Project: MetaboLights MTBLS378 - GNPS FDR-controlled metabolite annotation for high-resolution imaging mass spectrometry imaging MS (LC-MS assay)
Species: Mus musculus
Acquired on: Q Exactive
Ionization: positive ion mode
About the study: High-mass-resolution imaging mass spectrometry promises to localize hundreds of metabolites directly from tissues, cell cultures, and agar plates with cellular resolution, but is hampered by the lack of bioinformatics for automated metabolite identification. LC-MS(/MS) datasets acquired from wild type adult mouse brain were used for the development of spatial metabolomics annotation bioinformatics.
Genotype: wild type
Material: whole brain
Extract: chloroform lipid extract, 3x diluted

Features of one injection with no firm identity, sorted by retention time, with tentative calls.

{"Spectrum": "S1", "SelectedIonMz": 217.1072, "PrecursorCharge": "1+", "RtSec": 1343, "Mz": [89.0604,111.0445,113.0812,121.9595,129.0547,135.0805,155.0704,166.9206,173.0811,199.0970,217.1072], "intensity": [9,25,2,2,10,2,32,2,83,9,100], "label": ["C4H9O2+","C6H7O2+","","","C6H9O3+ (loss of C4H8O2)","","C8H11O3+ (loss of C2H6O2)","","C8H13O4+ (loss of C2H4O)","C10H15O4+ (loss of H2O)","precursor"]}
Assignment: Ion formula C10H17O5+; adduct and structure open. This scan alone may not settle the call. Estimated probability 0.97.

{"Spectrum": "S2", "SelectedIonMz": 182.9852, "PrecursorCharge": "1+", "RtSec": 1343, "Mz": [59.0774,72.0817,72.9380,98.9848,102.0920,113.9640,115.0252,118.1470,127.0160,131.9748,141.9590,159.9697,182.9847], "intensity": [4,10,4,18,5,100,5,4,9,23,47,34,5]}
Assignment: Likely inorganic or metal-containing ion. Estimated probability 0.80.

{"Spectrum": "S3", "SelectedIonMz": 654.3321, "PrecursorCharge": "1+", "RtSec": 1345, "Mz": [72.0693,106.9212,239.0972,240.0971,265.2701,520.5535,581.2430,637.3060], "intensity": [11,2,3,2,3,3,40,100], "label": ["","","","","","","C29H43O8P2+ (loss of C4H11N)","C33H51O8P2+ (loss of NH3)"]}
Assignment: [M+NH4]+ of C33H50O8P2; best candidate, uncertain: CC(C)(C)c1ccc(OP2(=O)OCC3(CO2)COP(=O)(Oc2ccc(C(C)(C)C)cc2C(C)(C)C)OC3)c(C(C)(C)C)c1. This scan alone may not settle the call. Estimated probability 0.58.
Structure candidates for C33H50O8P2 [M+NH4]+, most likely first: CC(C)(C)c1ccc(OP2(=O)OCC3(CO2)COP(=O)(Oc2ccc(C(C)(C)C)cc2C(C)(C)C)OC3)c(C(C)(C)C)c1, p=0.58; none of these, p=0.42

{"Spectrum": "S4", "SelectedIonMz": 680.4804, "PrecursorCharge": "1+", "RtSec": 1346, "Mz": [341.3843,551.3291,607.3918,608.4933,663.4550], "intensity": [4,33,100,5,98], "label": ["","C34H48O4P+","C38H56O4P+ (loss of C4H11N)","","C42H64O4P+ (loss of NH3)"]}
Assignment: Tentative composition C42H67NO4P+. Estimated probability 0.63.
Structure candidates for C42H63O4P [M+NH4]+, most likely first: Tris(2,4-di-tert-butylphenyl)phosphate, CC(C)(C)c1ccc(OP(=O)(Oc2ccc(C(C)(C)C)cc2C(C)(C)C)Oc2ccc(C(C)(C)C)cc2C(C)(C)C)c(C(C)(C)C)c1, p=0.32; none of these, p=0.68

{"Spectrum": "S5", "SelectedIonMz": 171.1492, "PrecursorCharge": "1+", "RtSec": 1347, "Mz": [57.0707,69.0707,72.0471,89.0717,100.1127,102.0920,107.0861,113.1079,128.1081,153.1279,154.1222,154.1342,159.1437,171.1498], "intensity": [6,7,29,15,9,5,8,67,9,7,8,23,6,100], "label": ["C4H9+","C5H9+","","C3H9N2O+ (loss of C6H10)","C6H14N+ (loss of C3H5NO)","C5H12NO+ (loss of C4H7N)","C8H11+ (loss of CH8N2O)","C6H13N2+ (loss of C3H6O)","","","C9H16NO+ (loss of NH3)","","","precursor"]}
Assignment: Ion C9H19N2O+, likely [M+H]+ of C9H18N2O; structure open. Estimated probability 0.83.

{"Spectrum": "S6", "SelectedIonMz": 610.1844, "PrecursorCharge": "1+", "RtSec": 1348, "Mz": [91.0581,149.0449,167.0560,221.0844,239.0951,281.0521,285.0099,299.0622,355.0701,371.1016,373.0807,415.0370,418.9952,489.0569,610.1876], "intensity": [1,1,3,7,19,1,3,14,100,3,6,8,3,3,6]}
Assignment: Likely siloxane background ion. Estimated probability 0.95.

{"Spectrum": "S7", "SelectedIonMz": 548.5042, "PrecursorCharge": "1+", "RtSec": 1350, "Mz": [57.0710,71.0864,85.1020,107.0496,121.0650,149.0599,163.1119,167.0705,205.1227,219.1745,264.2689,419.3522,475.4155], "intensity": [2,1,1,52,1,100,4,52,5,2,2,54,4], "label": ["","","","C7H7O+","","C9H9O2+","C11H15O+","C9H11O3+","C13H17O2+","","","C27H47O3+","C31H55O3+ (loss of C4H11N)"]}
Assignment: Likely Irganox 1076, CCCCCCCCCCCCCCCCCCOC(=O)CCc1cc(C(C)(C)C)c(O)c(C(C)(C)C)c1 or a close isomer (C35H62O3, [M+NH4]+). Estimated probability 0.73.
Structure candidates for C35H62O3 [M+NH4]+, most likely first: Irganox 1076, CCCCCCCCCCCCCCCCCCOC(=O)CCc1cc(C(C)(C)C)c(O)c(C(C)(C)C)c1, p=0.73; octadecyl 3-(2,3-ditert-butyl-4-hydroxyphenyl)propanoate, CCCCCCCCCCCCCCCCCCOC(=O)CCc1ccc(O)c(C(C)(C)C)c1C(C)(C)C, p=0.05; none of these, p=0.22

{"Spectrum": "S8", "SelectedIonMz": 520.4365, "PrecursorCharge": "1+", "RtSec": 1352, "Mz": [57.0708,70.9322,85.1020,133.0864,177.0546,195.0654,207.9223,213.0764,233.1181,264.2700,299.0625,477.6637,502.4983], "intensity": [5,43,4,4,100,21,4,6,22,6,5,3,6], "label": ["C4H9+","","","","C10H9O3+","C10H11O4+","","","C14H17O3+","C18H34N+","","",""]}
Assignment: [M+NH4]+ of C32H54O4; a weak lead is Docosyl trans-ferulate, CCCCCCCCCCCCCCCCCCCCCCOC(=O)C=Cc1ccc(O)c(OC)c1 or something close to it. This scan alone may not settle the call. Estimated probability 0.51.

{"Spectrum": "S9", "SelectedIonMz": 506.3606, "PrecursorCharge": "1+", "RtSec": 1353, "Mz": [58.9268,68.0997,105.8992,128.0112,264.2687,313.8379,356.9855,390.3730,408.3833,481.8169,488.3513], "intensity": [1,2,2,2,100,2,2,33,30,3,25], "label": ["","","","","C18H34N+","","","","C26H50NO2+ (loss of H3PO4)","","C26H51NO5P+ (loss of H2O)"]}
Assignment: Likely the lipid CerP 26:1;O2 (C26H52NO6P, [M+H]+). Estimated probability 0.79.

{"Spectrum": "S10", "SelectedIonMz": 526.4314, "PrecursorCharge": "1+", "RtSec": 1353, "Mz": [89.0603,129.9082,133.0861,177.1125,205.8335,219.2218,221.1380,275.9996,327.2013,385.2709,509.4035,526.4269], "intensity": [30,2,50,25,3,4,4,3,100,3,5,9], "label": ["","","","","","","","","C14H31O8+","","C27H57O8+ (loss of NH3)","precursor"]}
Assignment: Ion C27H60NO8+, likely [M+NH4]+ of C27H56O8; structure open. Class: Organooxygen compounds. Estimated probability 0.90.

{"Spectrum": "S11", "SelectedIonMz": 804.7805, "PrecursorCharge": "1+", "RtSec": 1356, "Mz": [60.0452,184.0736,252.2688,264.2686,282.2789,412.4182,490.4969,502.4985,518.5286,520.5091,530.5277,548.5406], "intensity": [1,13,5,100,13,1,4,10,1,61,4,23], "label": ["","","C17H34N+","C18H34N+","C18H36NO+","","C33H64NO+","C34H64NO+","","C34H66NO2+","C36H68NO+","C36H70NO2+"]}
Assignment: Ion C52H102NO4+, likely [M+H]+ of C52H101NO4; structure open. Estimated probability 0.85.
Structure candidates for C52H101NO4 [M+H]+, most likely first: CCCCCCCCCCCCCC=CC(O)C(COC(=O)CCCCCCCCCCCCCCCCC)NC(=O)CCCCCCCCCCCCCCC, p=0.13; CCCCCCCCCCCCCC=CC(OC(=O)CCCCCCCCCCCCCCCCC)C(CO)NC(=O)CCCCCCCCCCCCCCC (in silico), p=0.04; none of these, p=0.83

{"Spectrum": "S12", "SelectedIonMz": 654.3318, "PrecursorCharge": "1+", "RtSec": 1356, "Mz": [167.0558,172.2150,221.0838,224.0442,239.0956,240.0965,241.0927,242.0932,249.7786,344.2994,348.9396,355.0708,356.0688,357.0670,358.0680,359.0283,360.0279,361.0266,384.6823,399.6775,430.0875,432.0870,581.2419,636.6315,637.2045,637.3058], "intensity": [2,2,3,2,5,2,3,2,3,2,2,5,4,3,4,3,3,4,2,2,3,3,38,17,4,100], "label": ["","","","","C9H21O3P2+","","","","","","","C12H21O8P2+","C18H15NO5P+","","","","","","","","","","C29H43O8P2+ (loss of C4H11N)","","","C33H51O8P2+ (loss of NH3)"]}
Assignment: [M+NH4]+ of C33H50O8P2; best candidate, uncertain: CC(C)(C)c1ccc(OP2(=O)OCC3(CO2)COP(=O)(Oc2ccc(C(C)(C)C)cc2C(C)(C)C)OC3)c(C(C)(C)C)c1. This scan alone may not settle the call. Estimated probability 0.55.
Structure candidates for C33H50O8P2 [M+NH4]+, most likely first: CC(C)(C)c1ccc(OP2(=O)OCC3(CO2)COP(=O)(Oc2ccc(C(C)(C)C)cc2C(C)(C)C)OC3)c(C(C)(C)C)c1, p=0.55; none of these, p=0.45

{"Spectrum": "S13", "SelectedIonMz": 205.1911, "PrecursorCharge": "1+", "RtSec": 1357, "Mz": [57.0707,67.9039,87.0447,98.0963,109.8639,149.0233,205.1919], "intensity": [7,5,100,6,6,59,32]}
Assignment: Formula: undetermined. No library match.

{"Spectrum": "S14", "SelectedIonMz": 680.4803, "PrecursorCharge": "1+", "RtSec": 1357, "Mz": [117.0085,262.2463,551.3277,607.3915,624.3940,663.4528], "intensity": [4,3,36,100,6,97], "label": ["","","C34H48O4P+","C38H56O4P+ (loss of C4H11N)","","C42H64O4P+ (loss of NH3)"]}
Assignment: [M+NH4]+ of C42H63O4P; best candidate, uncertain: Tris(2,4-di-tert-butylphenyl)phosphate, CC(C)(C)c1ccc(OP(=O)(Oc2ccc(C(C)(C)C)cc2C(C)(C)C)Oc2ccc(C(C)(C)C)cc2C(C)(C)C)c(C(C)(C)C)c1. This scan alone may not settle the call. Estimated probability 0.69.
Structure candidates for C42H63O4P [M+NH4]+, most likely first: Tris(2,4-di-tert-butylphenyl)phosphate, CC(C)(C)c1ccc(OP(=O)(Oc2ccc(C(C)(C)C)cc2C(C)(C)C)Oc2ccc(C(C)(C)C)cc2C(C)(C)C)c(C(C)(C)C)c1, p=0.69; none of these, p=0.31

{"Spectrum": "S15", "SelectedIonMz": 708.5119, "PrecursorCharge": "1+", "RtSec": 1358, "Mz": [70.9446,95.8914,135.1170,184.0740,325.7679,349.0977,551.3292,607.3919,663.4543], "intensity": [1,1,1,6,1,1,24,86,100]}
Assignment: Mass differences fit C2H7N to 663.4543. Tentative formulas, best first: C44H71NO4P+, score 0.13. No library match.

{"Spectrum": "S16", "SelectedIonMz": 663.4539, "PrecursorCharge": "1+", "RtSec": 1359, "Mz": [57.0705,70.9498,70.9531,495.2660,551.3288,607.3913,663.4543], "intensity": [1,1,8,30,92,100,33], "label": ["","","","C30H40O4P+","C34H48O4P+","C38H56O4P+ (loss of C4H8)","precursor"]}
Assignment: Likely Tris(2,4-di-tert-butylphenyl)phosphate, CC(C)(C)c1ccc(OP(=O)(Oc2ccc(C(C)(C)C)cc2C(C)(C)C)Oc2ccc(C(C)(C)C)cc2C(C)(C)C)c(C(C)(C)C)c1 (C42H63O4P, [M+H]+). Class: Organic phosphoric acids and derivatives. Estimated probability 0.77.
Structure candidates for C42H63O4P [M+H]+, most likely first: Tris(2,4-di-tert-butylphenyl)phosphate, CC(C)(C)c1ccc(OP(=O)(Oc2ccc(C(C)(C)C)cc2C(C)(C)C)Oc2ccc(C(C)(C)C)cc2C(C)(C)C)c(C(C)(C)C)c1, p=0.77; none of these, p=0.23

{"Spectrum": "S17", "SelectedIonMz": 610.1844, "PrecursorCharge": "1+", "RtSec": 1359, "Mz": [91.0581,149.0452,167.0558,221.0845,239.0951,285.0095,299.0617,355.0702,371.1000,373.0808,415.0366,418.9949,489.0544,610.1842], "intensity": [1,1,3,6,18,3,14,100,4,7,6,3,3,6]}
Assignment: Likely siloxane background ion. Estimated probability 0.95.

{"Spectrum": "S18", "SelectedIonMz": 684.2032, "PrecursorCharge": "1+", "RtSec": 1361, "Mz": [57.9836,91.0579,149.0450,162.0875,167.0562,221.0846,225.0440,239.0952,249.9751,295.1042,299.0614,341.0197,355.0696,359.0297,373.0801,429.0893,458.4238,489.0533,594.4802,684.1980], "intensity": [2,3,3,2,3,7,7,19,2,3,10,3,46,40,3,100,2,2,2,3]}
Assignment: Likely siloxane background ion. Estimated probability 0.95.

{"Spectrum": "S19", "SelectedIonMz": 548.5038, "PrecursorCharge": "1+", "RtSec": 1363, "Mz": [57.0707,69.0430,71.0864,81.0706,83.0865,85.1020,95.0863,97.1020,108.0530,109.1019,111.1171,123.1172,125.1325,165.1586,239.0941,239.2369,296.1043,369.1202,408.3925,439.2038,495.2668,504.5215], "intensity": [26,4,25,21,24,22,25,12,6,23,4,9,7,5,7,73,5,6,5,10,100,6], "label": ["C4H9+","","C5H11+","C6H9+","C6H11+","C6H13+","C7H11+","C7H13+","","C8H13+","C8H15+","C9H15+","C9H17+","","","C16H31O+","","","","","",""]}
Assignment: Ion formula C35H66NO3+; adduct and structure open. Class: Fatty Acyls. This scan alone may not settle the call. Estimated probability 0.97.
